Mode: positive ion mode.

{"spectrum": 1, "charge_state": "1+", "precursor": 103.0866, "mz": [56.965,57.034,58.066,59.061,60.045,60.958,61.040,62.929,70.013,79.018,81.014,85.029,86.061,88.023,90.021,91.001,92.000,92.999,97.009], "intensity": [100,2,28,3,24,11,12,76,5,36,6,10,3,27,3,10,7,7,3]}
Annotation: Ion formula C4H11N2O+; adduct and structure open. A better scan would help confirm this. Much of the strong signal is not assigned to this ion. Elutes at 180 s.

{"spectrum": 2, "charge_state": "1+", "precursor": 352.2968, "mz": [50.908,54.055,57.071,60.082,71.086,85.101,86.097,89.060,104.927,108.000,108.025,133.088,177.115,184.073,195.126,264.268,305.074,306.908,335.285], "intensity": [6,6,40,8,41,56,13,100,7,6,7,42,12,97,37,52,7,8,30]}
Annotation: Fragments with one fitting formula: 89.060 C4H9O2+, 85.101 C6H13+. Commonly read as 89.060 (polyethylene glycol unit), though other structures fit. Formula: undetermined. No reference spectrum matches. Elutes at 218 s.

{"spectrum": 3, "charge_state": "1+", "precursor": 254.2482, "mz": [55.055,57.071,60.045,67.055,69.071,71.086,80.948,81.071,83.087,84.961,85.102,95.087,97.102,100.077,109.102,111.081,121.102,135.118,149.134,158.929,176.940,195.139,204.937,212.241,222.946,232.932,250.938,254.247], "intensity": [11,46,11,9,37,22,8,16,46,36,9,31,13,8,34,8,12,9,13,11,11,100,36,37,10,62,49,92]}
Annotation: Ion formula C16H32NO+; adduct and structure open. A better scan would help confirm this. Elutes at 172 s.

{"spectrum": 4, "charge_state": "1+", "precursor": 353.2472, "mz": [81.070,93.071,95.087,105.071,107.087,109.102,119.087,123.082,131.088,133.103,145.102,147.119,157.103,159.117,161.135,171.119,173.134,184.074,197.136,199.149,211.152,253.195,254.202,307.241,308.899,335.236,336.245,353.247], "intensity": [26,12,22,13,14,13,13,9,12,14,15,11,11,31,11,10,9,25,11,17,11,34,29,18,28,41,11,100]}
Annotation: Precursor loses H2O to 335.236, CH2O2 to 307.241. Candidate ion formulas, none certain: C24H33O2+ 0.92. If C24H33O2+: assigned ions: 335.236 C24H31O+, 307.241 C23H31+, 253.195 C19H25+, 199.149 C15H19+, 159.117 C12H15+, 145.102 C11H13+, 93.071 C7H9+, 81.070 C6H9+. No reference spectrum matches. Elutes at 297 s.

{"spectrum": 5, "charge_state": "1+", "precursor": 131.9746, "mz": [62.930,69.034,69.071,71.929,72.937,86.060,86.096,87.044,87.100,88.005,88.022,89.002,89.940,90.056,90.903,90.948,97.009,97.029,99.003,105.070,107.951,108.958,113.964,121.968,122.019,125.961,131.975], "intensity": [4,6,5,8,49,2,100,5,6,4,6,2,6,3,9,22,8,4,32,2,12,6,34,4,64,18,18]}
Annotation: Reads as iron adduct ion (FeC2H6NO2+). Elutes at 62 s.

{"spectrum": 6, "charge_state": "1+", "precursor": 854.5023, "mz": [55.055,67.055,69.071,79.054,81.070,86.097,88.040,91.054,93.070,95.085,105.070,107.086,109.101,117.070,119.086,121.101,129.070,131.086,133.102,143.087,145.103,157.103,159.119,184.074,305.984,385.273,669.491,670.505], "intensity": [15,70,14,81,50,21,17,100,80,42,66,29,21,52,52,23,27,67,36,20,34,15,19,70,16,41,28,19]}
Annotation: Fragments with one fitting formula: 133.102 C10H13+, 131.086 C10H11+, 129.070 C10H9+, 121.101 C9H13+, 119.086 C9H11+, 117.070 C9H9+, 109.101 C8H13+, 107.086 C8H11+, 105.070 C8H9+, 95.085 C7H11+, 93.070 C7H9+, 91.054 C7H7+, 81.070 C6H9+, 79.054 C6H7+, 67.055 C5H7+. Commonly read as 91.054 (benzyl or tropylium), though other structures fit. Formula: undetermined. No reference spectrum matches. Elutes at 285 s.

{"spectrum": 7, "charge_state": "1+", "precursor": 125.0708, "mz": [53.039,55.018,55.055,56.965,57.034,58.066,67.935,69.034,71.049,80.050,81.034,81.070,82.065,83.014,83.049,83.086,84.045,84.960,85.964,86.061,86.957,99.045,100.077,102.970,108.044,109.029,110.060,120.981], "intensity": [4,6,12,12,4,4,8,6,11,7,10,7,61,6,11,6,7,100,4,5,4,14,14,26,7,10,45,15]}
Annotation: Best ion formula, uncertain: C6H9N2O+. Much of the strong signal is not assigned to this ion. Elutes at 101 s.

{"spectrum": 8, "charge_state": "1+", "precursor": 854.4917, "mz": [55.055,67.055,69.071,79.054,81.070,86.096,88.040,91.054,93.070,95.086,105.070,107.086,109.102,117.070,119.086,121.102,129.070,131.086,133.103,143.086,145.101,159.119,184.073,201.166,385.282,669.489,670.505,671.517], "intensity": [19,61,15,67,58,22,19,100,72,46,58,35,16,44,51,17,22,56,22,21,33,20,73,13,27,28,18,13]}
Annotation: Fragments with one fitting formula: 145.101 C11H13+, 143.086 C11H11+, 131.086 C10H11+, 129.070 C10H9+, 119.086 C9H11+, 117.070 C9H9+, 107.086 C8H11+, 105.070 C8H9+, 95.086 C7H11+, 93.070 C7H9+, 91.054 C7H7+, 86.096 C5H12N+, 81.070 C6H9+, 79.054 C6H7+, 67.055 C5H7+. Commonly read as 91.054 (benzyl or tropylium), though other structures fit. Formula: undetermined. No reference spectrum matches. Elutes at 275 s.

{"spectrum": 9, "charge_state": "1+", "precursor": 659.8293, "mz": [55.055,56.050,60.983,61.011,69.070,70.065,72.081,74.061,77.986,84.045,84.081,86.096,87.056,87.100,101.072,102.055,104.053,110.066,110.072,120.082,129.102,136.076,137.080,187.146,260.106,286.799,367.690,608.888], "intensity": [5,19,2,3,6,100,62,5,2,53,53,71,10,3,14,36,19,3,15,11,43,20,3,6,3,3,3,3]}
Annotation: Fragments with one fitting formula: 136.076 C8H10NO+, 129.102 C6H13N2O+, 102.055 C4H8NO2+, 87.056 C3H7N2O+, 86.096 C5H12N+, 84.081 C5H10N+, 84.045 C4H6NO+, 72.081 C4H10N+, 70.065 C4H8N+, 69.070 C5H9+, 56.050 C3H6N+. Commonly read as 136.076 (tyrosine immonium), 86.096 (leucine or isoleucine immonium), 84.081 (lysine or pipecolate immonium), though other structures fit. Formula: undetermined. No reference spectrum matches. Elutes at 118 s.

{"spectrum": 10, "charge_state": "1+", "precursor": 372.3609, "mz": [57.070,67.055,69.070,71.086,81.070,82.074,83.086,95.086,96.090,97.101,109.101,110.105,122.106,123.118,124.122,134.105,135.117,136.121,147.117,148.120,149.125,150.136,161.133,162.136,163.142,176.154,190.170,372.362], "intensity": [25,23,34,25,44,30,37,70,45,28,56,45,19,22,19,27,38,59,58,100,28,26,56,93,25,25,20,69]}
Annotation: Fragments with one fitting formula: 161.133 C12H17+, 147.117 C11H15+, 135.117 C10H15+, 109.101 C8H13+, 97.101 C7H13+, 95.086 C7H11+, 83.086 C6H11+, 81.070 C6H9+, 71.086 C5H11+, 69.070 C5H9+, 57.070 C4H9+. Formula: undetermined. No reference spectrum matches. Elutes at 237 s.

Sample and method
Instrument: Q-Exactive
This injection: run type: blank; method: C18 reversed-phase, positive mode, Q-Exactive
Title: Mouse Blood Metabolites
